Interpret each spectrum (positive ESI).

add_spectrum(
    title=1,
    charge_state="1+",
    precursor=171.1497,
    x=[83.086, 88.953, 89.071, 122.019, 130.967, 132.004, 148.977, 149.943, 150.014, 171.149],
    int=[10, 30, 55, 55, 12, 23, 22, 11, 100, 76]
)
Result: Ion formula probably C9H19N2O+. The call may need more than this one scan. Much of the strong signal is not assigned to this ion. Eluted at 210 s.

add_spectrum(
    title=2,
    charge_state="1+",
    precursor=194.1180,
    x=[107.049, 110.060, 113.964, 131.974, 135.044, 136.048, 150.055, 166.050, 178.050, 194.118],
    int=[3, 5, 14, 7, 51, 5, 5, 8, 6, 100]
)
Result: Likely formula C11H15NO2 ([M+H]+, ion C11H16NO2+). (p = 0.73). Eluted at 210 s.
Assigned peaks: m/z 107.049 C7H7O+; m/z 110.060 C6H8NO+; m/z 135.044 C8H7O2+; m/z 150.055 C8H8NO2+; m/z 194.118 C11H16NO2+ (precursor)

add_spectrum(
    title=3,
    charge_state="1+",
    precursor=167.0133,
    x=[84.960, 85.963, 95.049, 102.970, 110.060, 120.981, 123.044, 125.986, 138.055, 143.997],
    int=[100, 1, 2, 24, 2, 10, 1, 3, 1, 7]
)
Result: Likely inorganic or metal-containing ion. (p = 0.80). Eluted at 211 s.

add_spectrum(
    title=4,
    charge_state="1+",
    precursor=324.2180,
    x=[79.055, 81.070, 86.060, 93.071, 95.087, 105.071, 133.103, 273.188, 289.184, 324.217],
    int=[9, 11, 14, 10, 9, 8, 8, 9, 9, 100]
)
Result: Ion formula probably C18H30NO4+. This scan alone may not settle the call. Eluted at 212 s.

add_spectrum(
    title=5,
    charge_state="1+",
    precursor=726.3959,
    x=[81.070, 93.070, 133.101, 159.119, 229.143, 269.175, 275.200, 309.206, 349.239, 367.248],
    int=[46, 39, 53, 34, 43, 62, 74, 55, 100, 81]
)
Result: Ion formula probably C33H60NO16+. (p = 0.59). Eluted at 213 s.
Assigned peaks: m/z 81.070 C6H9+; m/z 93.070 C7H9+; m/z 229.143 C12H21O4+; m/z 269.175 C15H25O4+; m/z 275.200 C18H27O2+; m/z 309.206 C18H29O4+; m/z 349.239 C21H33O4+; m/z 367.248 C21H35O5+

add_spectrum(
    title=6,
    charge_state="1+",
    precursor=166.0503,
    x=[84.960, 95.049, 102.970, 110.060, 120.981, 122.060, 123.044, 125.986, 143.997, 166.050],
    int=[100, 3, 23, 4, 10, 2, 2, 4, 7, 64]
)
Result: Probably not a sample metabolite as such: calcium adduct ion, CaC2H12N3O3+. (p = 0.59). Eluted at 215 s.

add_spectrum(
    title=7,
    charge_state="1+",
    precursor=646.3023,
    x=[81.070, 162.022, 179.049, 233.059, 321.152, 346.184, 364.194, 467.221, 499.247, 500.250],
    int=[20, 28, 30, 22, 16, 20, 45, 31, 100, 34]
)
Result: By mass alone: 81.070 C6H9+. Formula: undetermined. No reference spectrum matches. Eluted at 215 s.

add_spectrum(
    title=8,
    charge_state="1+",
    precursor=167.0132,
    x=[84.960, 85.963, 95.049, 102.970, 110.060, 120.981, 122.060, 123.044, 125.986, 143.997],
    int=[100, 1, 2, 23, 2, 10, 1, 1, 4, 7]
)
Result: Likely inorganic or metal-containing ion. (p = 0.80). Eluted at 217 s.

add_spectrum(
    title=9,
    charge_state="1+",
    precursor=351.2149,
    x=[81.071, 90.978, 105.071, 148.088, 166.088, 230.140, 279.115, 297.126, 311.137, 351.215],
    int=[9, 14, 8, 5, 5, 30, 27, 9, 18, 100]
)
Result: Ion formula probably C20H31O5+. This scan alone may not settle the call. Eluted at 218 s.

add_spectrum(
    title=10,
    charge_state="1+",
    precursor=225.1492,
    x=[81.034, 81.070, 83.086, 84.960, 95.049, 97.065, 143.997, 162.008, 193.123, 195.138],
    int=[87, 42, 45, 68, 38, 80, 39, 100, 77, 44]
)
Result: Likely formula C13H20O3 ([M+H]+, ion C13H21O3+). (p = 0.96). Eluted at 218 s.
Assigned peaks: m/z 81.034 C5H5O+; m/z 81.070 C6H9+; m/z 83.086 C6H11+; m/z 95.049 C6H7O+; m/z 97.065 C6H9O+; m/z 193.123 C12H17O2+; m/z 195.138 C12H19O2+
Possible structures for C13H20O3 [M+H]+ (probability): methyl 8-(furan-2-yl)octanoate, COC(=O)CCCCCCCc1ccco1, p=0.35; not listed, p=0.65

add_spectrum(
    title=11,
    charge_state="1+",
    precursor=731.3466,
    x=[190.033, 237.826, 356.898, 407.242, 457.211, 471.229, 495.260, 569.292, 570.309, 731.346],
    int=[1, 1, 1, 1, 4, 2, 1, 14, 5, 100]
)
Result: Likely formula C33H56O16 ([M+Na]+, ion C33H56NaO16+). Another ion of the same compound would help confirm this. (p = 0.79). Eluted at 219 s.
Assigned peaks: m/z 495.260 C26H39O9+; m/z 569.292 C27H46NaO11+; m/z 731.346 C33H56NaO16+ (precursor)

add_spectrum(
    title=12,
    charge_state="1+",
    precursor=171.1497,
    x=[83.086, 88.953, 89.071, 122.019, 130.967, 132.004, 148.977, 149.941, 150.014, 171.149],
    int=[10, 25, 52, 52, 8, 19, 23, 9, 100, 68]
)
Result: Ion formula probably C9H19N2O+. The call may need more than this one scan. Much of the strong signal is not assigned to this ion. Eluted at 220 s.

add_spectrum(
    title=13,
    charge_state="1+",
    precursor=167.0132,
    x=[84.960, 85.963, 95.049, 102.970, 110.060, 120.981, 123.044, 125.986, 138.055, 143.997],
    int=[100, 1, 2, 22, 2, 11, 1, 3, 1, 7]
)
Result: Likely inorganic or metal-containing ion. (p = 0.80). Eluted at 223 s.

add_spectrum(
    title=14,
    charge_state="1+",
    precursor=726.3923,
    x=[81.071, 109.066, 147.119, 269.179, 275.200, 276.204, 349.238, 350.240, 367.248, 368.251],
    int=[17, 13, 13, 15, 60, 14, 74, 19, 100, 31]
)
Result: Likely formula C33H56O16 ([M+NH4]+, ion C33H60NO16+). This scan alone may not settle the call. (p = 0.79). Eluted at 224 s.
Assigned peaks: m/z 81.071 C6H9+; m/z 269.179 C18H23NO+•; m/z 275.200 C18H27O2+; m/z 349.238 C21H33O4+; m/z 367.248 C21H35O5+

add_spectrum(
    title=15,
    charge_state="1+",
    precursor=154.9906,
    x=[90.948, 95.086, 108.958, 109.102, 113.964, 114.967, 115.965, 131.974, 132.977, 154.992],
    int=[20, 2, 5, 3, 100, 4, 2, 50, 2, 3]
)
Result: Likely inorganic or metal-containing ion. (p = 0.80). Eluted at 225 s.

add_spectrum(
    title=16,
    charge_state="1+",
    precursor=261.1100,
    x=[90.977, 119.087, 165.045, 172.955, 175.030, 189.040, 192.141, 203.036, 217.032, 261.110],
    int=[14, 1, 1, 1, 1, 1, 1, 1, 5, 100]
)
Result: Ion formula probably C13H18NaO4+. Another ion of the same compound would help confirm this. Eluted at 225 s.

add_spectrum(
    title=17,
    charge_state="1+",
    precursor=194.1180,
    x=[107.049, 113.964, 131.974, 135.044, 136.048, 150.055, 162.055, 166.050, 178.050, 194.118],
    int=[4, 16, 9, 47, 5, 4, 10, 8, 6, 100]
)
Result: Ion formula probably C11H16NO2+. Eluted at 226 s.

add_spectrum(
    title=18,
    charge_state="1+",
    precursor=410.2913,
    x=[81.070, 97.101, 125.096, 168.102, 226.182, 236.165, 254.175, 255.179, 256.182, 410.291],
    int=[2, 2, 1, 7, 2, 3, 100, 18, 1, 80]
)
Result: Ion formula probably C23H40NO5+. This scan alone may not settle the call. (p = 0.71). Eluted at 227 s.
Assigned peaks: m/z 168.102 C9H14NO2+; m/z 254.175 C14H24NO3+; m/z 410.291 C23H40NO5+ (precursor)

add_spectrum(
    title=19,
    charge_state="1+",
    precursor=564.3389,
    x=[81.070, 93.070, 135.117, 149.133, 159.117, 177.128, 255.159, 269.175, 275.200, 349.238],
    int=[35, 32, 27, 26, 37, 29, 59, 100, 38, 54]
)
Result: Likely formula C27H46O11 ([M+NH4]+, ion C27H50NO11+). This scan alone may not settle the call. (p = 0.82). Eluted at 228 s.
Assigned peaks: m/z 81.070 C6H9+; m/z 93.070 C7H9+; m/z 135.117 C10H15+; m/z 149.133 C11H17+; m/z 159.117 C12H15+; m/z 177.128 C12H17O+; m/z 255.159 C14H23O4+; m/z 269.175 C15H25O4+; m/z 275.200 C18H27O2+

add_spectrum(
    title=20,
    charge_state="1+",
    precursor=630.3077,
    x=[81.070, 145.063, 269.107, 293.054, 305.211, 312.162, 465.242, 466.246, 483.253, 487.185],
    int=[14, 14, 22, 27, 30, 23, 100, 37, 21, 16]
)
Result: Likely formula C19H18N2O2 ([2M+NH4]+, ion C38H40N5O4+). Another ion of the same compound would help confirm this. (p = 0.73). Eluted at 229 s.
Assigned peaks: m/z 81.070 C6H9+; m/z 145.063 C8H7N3+•; m/z 269.107 C19H13N2+; m/z 305.211 C19H29O3+; m/z 312.162 C22H20N2+•; m/z 465.242 C32H33O3+

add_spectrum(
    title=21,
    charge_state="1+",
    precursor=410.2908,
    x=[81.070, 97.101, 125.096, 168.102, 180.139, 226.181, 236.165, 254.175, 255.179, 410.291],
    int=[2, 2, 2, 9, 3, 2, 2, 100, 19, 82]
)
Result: Ion formula probably C23H40NO5+. This scan alone may not settle the call. (p = 0.79). Eluted at 232 s.
Assigned peaks: m/z 168.102 C9H14NO2+; m/z 254.175 C14H24NO3+; m/z 410.291 C23H40NO5+ (precursor)

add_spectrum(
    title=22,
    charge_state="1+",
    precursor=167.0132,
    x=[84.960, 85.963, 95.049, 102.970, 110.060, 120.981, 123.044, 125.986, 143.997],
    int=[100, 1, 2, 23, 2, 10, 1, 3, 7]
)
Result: Likely inorganic or metal-containing ion. (p = 0.80). Eluted at 233 s.

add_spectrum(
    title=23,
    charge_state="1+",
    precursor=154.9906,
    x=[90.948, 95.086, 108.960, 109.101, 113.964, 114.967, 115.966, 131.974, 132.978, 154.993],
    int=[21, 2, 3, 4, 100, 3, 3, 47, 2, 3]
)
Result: Likely inorganic or metal-containing ion. (p = 0.80). Eluted at 235 s.

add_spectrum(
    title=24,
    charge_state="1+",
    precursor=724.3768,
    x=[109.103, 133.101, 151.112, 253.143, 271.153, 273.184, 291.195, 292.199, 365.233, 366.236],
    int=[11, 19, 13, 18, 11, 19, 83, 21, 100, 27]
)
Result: Ion formula probably C33H58NO16+. Another ion of the same compound would help confirm this. (p = 0.72). Eluted at 236 s.
Assigned peaks: m/z 151.112 C10H15O+; m/z 253.143 C14H21O4+; m/z 271.153 C14H23O5+; m/z 273.184 C18H25O2+; m/z 291.195 C18H27O3+; m/z 365.233 C21H33O5+

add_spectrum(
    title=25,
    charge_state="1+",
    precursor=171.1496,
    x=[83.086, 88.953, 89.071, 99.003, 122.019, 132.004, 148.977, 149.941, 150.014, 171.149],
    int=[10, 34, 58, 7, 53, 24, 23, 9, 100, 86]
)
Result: Ion formula probably C9H19N2O+. The call may need more than this one scan. Much of the strong signal is not assigned to this ion. Eluted at 237 s.

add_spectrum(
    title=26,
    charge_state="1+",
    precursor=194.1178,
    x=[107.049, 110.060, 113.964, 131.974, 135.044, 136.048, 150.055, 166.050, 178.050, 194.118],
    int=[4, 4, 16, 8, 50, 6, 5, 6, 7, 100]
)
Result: Ion formula probably C11H16NO2+. (p = 0.79). Eluted at 238 s.
Assigned peaks: m/z 107.049 C7H7O+; m/z 110.060 C6H8NO+; m/z 135.044 C8H7O2+; m/z 150.055 C8H8NO2+; m/z 194.118 C11H16NO2+ (precursor)

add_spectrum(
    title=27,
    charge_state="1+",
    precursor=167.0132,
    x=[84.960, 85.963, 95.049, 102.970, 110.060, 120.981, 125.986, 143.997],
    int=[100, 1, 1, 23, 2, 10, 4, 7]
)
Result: Likely inorganic or metal-containing ion. (p = 0.80). Eluted at 238 s.

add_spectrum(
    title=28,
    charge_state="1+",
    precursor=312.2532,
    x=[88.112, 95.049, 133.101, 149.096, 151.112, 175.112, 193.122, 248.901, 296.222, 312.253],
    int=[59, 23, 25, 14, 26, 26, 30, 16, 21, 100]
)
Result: Ion formula probably C18H34NO3+. (p = 0.77). Eluted at 239 s.
Assigned peaks: m/z 95.049 C6H7O+; m/z 149.096 C10H13O+; m/z 151.112 C10H15O+; m/z 296.222 C17H30NO3+; m/z 312.253 C18H34NO3+ (precursor)

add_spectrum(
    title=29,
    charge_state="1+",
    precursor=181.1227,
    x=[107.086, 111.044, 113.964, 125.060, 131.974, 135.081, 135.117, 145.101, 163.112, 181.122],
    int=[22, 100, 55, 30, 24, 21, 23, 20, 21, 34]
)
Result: Likely formula C11H16O2 ([M+H]+, ion C11H17O2+). (p = 0.76). Eluted at 239 s.
Assigned peaks: m/z 107.086 C8H11+; m/z 111.044 C6H7O2+; m/z 125.060 C7H9O2+; m/z 135.081 C9H11O+; m/z 135.117 C10H15+; m/z 145.101 C11H13+; m/z 163.112 C11H15O+; m/z 181.122 C11H17O2+ (precursor)

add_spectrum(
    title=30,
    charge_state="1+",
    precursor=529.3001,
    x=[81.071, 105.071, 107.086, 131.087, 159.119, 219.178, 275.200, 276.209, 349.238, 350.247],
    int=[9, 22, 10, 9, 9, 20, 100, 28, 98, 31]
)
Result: Ion formula probably C27H45O10+. This scan alone may not settle the call. (p = 0.86). Eluted at 244 s.
Assigned peaks: m/z 81.071 C6H9+; m/z 107.086 C8H11+; m/z 275.200 C18H27O2+; m/z 276.209 C18H28O2+•; m/z 349.238 C21H33O4+; m/z 350.247 C21H34O4+•

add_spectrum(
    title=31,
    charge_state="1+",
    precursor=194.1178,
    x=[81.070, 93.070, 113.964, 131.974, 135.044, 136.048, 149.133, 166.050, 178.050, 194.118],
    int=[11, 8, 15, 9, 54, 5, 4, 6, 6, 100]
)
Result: Ion formula probably C11H16NO2+. (p = 0.79). Eluted at 244 s.
Assigned peaks: m/z 81.070 C6H9+; m/z 93.070 C7H9+; m/z 135.044 C8H7O2+; m/z 194.118 C11H16NO2+ (precursor)

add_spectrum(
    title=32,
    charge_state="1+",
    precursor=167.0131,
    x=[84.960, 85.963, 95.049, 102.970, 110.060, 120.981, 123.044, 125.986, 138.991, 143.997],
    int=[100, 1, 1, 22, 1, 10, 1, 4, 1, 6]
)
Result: Likely inorganic or metal-containing ion. (p = 0.80). Eluted at 244 s.

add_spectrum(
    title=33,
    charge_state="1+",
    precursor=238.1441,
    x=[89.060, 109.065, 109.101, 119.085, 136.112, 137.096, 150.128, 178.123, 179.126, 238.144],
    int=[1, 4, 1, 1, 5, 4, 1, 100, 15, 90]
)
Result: Likely formula C13H19NO3 ([M+H]+, ion C13H20NO3+). (p = 0.77). Eluted at 246 s.
Assigned peaks: m/z 109.065 C7H9O+; m/z 136.112 C9H14N+; m/z 178.123 C11H16NO+; m/z 238.144 C13H20NO3+ (precursor)

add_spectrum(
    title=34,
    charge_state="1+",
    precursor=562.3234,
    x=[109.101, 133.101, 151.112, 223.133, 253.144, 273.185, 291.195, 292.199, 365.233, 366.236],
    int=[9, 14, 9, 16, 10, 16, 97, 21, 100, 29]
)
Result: Ion formula probably C27H48NO11+. (p = 0.77). Eluted at 247 s.
Assigned peaks: m/z 109.101 C8H13+; m/z 151.112 C10H15O+; m/z 223.133 C13H19O3+; m/z 253.144 C14H21O4+; m/z 273.185 C18H25O2+; m/z 291.195 C18H27O3+; m/z 365.233 C21H33O5+

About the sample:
Organism or sample type: Zea mays
MS platform: Q-Exactive
Preparation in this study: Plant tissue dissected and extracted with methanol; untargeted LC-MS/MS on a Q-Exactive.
Treatment: untreated control
Material: corn plant tissue
Extract: methanol
Data set: Corn-Bacillus Interaction V
